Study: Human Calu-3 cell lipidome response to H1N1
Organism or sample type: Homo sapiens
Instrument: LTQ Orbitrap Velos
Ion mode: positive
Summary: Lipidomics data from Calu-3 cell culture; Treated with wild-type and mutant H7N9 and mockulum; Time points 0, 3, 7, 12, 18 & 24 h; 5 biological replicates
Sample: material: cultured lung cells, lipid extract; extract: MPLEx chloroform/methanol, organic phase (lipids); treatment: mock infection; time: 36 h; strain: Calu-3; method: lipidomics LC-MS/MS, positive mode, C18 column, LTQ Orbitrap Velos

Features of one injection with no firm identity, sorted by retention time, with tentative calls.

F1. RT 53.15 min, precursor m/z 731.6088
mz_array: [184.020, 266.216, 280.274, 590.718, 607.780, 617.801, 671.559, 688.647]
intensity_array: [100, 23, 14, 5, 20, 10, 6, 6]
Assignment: Best ion formula, uncertain: C41H84N2O6P+. This scan alone may not settle the call.

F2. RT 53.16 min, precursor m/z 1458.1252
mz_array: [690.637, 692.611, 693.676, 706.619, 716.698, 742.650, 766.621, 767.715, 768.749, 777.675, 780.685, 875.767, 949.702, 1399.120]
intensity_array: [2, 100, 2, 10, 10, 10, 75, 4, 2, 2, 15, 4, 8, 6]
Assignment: Best ion formula, uncertain: C80H160N2NaO14P2+. Another ion of the same compound would help confirm this. Some main peaks are unassigned, so the spectrum may be mixed.

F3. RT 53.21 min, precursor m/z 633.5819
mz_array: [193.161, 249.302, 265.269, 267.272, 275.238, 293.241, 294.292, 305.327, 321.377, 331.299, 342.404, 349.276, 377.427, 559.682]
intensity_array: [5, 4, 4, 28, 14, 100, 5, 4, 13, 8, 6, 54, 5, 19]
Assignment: Best ion formula, uncertain: C41H77O4+.
